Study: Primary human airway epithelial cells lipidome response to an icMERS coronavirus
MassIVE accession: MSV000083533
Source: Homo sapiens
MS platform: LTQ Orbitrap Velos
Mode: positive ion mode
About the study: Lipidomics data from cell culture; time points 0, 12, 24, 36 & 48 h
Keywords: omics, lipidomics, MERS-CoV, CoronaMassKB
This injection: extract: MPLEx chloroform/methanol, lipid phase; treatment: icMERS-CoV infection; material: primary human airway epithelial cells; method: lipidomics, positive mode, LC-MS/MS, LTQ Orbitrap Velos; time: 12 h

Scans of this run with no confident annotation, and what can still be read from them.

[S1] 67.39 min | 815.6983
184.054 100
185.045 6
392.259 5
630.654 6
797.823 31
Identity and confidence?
Ion formula probably C47H96N2O6P+.

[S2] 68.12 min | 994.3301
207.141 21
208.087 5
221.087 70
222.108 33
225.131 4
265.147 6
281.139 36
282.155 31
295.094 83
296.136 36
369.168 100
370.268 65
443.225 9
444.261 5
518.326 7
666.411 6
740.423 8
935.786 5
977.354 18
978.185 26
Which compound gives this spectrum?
Likely siloxane background ion. This scan alone may not settle the call.

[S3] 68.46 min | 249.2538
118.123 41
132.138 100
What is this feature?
Fragments with one fitting formula: 132.138 C7H18NO+, 118.123 C6H16NO+. No formula scored well. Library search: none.

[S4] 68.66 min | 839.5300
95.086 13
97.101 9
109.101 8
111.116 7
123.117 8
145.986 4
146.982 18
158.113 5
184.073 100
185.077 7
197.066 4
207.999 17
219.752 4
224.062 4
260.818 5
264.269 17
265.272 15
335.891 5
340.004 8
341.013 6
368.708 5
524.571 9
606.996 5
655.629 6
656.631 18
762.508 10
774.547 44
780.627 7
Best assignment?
Fragments with one fitting formula: 123.117 C9H15+, 97.101 C7H13+, 95.086 C7H11+. No formula scored well. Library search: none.

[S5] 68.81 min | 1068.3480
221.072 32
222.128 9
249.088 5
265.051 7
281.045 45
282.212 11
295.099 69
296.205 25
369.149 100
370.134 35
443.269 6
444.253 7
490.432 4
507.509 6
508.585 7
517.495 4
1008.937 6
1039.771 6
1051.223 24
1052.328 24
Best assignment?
Likely siloxane background ion. This scan alone may not settle the call.

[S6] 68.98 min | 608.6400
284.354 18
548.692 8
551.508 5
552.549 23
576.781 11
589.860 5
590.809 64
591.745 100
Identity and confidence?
Likely inorganic or metal-containing ion.

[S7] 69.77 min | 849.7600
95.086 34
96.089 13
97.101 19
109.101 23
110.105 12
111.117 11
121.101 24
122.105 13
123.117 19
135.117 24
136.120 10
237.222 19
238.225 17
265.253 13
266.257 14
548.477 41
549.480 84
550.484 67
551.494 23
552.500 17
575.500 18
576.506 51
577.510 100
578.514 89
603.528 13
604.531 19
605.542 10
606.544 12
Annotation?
Fragments with one fitting formula: 135.117 C10H15+, 121.101 C9H13+, 95.086 C7H11+. No formula scored well. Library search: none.

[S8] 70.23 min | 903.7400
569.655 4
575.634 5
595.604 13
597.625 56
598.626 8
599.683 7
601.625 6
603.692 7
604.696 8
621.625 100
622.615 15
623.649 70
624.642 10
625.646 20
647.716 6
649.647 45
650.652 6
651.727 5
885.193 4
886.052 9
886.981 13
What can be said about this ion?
Ion formula C57H100NaO6+; adduct and structure open. This scan alone may not settle the call.

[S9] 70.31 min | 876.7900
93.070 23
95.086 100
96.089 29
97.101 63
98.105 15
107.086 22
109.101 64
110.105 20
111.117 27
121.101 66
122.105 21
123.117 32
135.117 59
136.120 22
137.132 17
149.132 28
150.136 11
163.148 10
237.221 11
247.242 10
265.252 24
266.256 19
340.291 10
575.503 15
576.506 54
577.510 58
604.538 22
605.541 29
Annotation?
Fragments with one fitting formula: 121.101 C9H13+, 109.101 C8H13+, 95.086 C7H11+. No formula scored well. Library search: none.

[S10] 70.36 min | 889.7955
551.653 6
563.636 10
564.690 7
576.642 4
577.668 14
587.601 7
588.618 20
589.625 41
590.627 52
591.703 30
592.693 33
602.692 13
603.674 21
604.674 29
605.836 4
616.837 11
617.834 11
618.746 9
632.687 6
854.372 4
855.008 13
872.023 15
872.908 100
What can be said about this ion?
Ion formula probably C55H105N2O6+. Another ion of the same compound would help confirm this.

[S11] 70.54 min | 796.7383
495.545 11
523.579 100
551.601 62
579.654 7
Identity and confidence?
Ion formula C49H98NO6+; adduct and structure open. Likely class: Glycerolipids. This scan alone may not settle the call.

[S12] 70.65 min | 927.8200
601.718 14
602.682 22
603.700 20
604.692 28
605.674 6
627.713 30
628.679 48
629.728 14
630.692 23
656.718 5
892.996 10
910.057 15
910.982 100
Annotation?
Ion formula probably C59H108NO6+. What was isolated is the M+1 isotope of that ion.

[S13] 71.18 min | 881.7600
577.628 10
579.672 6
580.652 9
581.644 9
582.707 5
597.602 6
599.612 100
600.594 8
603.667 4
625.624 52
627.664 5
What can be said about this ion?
C55H102NaO6+; most likely C55H102O6 as [M+Na]+. No structure assigned. Likely class: Glycerolipids. This scan alone may not settle the call.

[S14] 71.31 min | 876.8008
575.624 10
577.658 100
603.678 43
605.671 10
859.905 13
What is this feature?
Ion formula probably C55H106NO6+.

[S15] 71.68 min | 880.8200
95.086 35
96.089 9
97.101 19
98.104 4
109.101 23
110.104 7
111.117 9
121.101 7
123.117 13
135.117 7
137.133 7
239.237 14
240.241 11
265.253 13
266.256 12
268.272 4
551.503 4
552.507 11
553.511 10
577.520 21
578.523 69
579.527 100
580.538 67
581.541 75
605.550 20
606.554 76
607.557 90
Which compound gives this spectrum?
Fragments with one fitting formula: 109.101 C8H13+, 97.101 C7H13+, 95.086 C7H11+. No formula scored well. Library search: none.
